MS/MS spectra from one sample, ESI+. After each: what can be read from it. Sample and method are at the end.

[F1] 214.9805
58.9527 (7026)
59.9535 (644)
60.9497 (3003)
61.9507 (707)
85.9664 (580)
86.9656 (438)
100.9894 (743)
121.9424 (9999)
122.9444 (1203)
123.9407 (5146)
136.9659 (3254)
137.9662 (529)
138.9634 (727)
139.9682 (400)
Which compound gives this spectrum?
Reads as inorganic or metal-containing ion. Confidence 0.80. Eluted at 0.4 min.

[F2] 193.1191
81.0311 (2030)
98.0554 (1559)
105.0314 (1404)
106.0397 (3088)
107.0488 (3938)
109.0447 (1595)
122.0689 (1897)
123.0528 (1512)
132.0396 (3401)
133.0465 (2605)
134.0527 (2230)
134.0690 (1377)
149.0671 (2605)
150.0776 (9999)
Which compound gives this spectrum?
No annotation. Eluted at 0.4 min.

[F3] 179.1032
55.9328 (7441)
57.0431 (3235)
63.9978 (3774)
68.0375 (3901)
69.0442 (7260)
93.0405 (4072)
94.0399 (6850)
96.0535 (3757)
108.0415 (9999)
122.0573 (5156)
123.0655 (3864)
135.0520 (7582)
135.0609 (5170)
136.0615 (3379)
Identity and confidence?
Tentative composition C9H16NaO2+. Another ion of the same compound would help confirm this. Some main peaks are unassigned, so the spectrum may be mixed. Eluted at 0.4 min.

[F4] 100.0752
51.0225 (5122) <C4H3+>
55.0281 (1297)
55.0531 (2459) <C4H7+>
55.9349 (4394)
56.0490 (683) <C3H6N+>
58.0287 (396)
58.0649 (9999) <C3H8N+>
63.9959 (652)
72.0431 (818) <C3H6NO+>
72.9370 (2807)
73.9345 (782)
74.0139 (1246)
74.9197 (771)
77.0394 (434)
Best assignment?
Ion C5H10NO+, likely [M+H]+ of C5H9NO; structure open. Confidence 0.89. Eluted at 0.6 min.

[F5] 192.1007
65.0400 (2712)
70.9405 (1232)
77.0394 (2998) <C6H5+>
78.0446 (1154)
79.0225 (2131)
79.0586 (2258)
92.0510 (3098)
106.0653 (6440) <C7H8N+>
107.0737 (9355)
108.0811 (9999) <C7H10N+>
133.0867 (1174)
134.0615 (6342)
150.0918 (4455) <C9H12NO+>
189.0707 (1149)
What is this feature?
Composition C11H14NO2+; not identified further. This scan alone may not settle the call. Confidence 0.97. Eluted at 1.2 min.

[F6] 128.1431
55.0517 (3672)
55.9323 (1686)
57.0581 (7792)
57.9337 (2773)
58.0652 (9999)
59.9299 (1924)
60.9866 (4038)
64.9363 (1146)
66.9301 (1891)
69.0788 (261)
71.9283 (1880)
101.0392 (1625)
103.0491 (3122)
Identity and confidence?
Ion C8H18N+, likely [M+H]+ of C8H17N; structure open. Some main peaks are unassigned, so the spectrum may be mixed. Eluted at 1.3 min.

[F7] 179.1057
51.9394 (2583)
59.0466 (1733)
65.0383 (6352) <C5H5+>
67.0524 (4758)
69.0684 (2759) <C5H9+>
77.0379 (9999) <C6H5+>
79.0558 (6332)
80.0573 (2149)
81.0694 (2282) <C6H9+>
91.0544 (9442) <C7H7+>
92.0583 (2113)
103.0529 (5356) <C8H7+>
105.0701 (2488) <C8H9+>
115.0533 (2013) <C9H7+>
Annotation?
Ion C11H15O2+, likely [M+H]+ of C11H14O2; structure open. This scan alone may not settle the call. Confidence 0.86. Eluted at 1.5 min.

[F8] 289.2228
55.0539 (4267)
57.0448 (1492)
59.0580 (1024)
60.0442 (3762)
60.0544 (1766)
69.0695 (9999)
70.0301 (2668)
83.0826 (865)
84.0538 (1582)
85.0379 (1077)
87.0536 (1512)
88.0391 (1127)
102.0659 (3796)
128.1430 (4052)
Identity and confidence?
Formula candidates: C13H29N4O3+ (score 0.14, explains 73%). Fragments with one fitting formula: 128.1430 C8H18N+, 88.0391 C3H6NO2+, 70.0301 C3H4NO+, 69.0695 C5H9+, 60.0442 C2H6NO+, 57.0448 C2H5N2+, 55.0539 C4H7+. Eluted at 1.5 min.

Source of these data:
Organism listed for the study: Marine sponges, algae and tunicates
Study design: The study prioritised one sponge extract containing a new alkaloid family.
Material: marine sponge n-BuOH extract
Extract: n-BuOH partition of EtOH extract
Method: UPLC-QTOF MS/MS, Agilent 6545
Study: Marine Specimens Lab
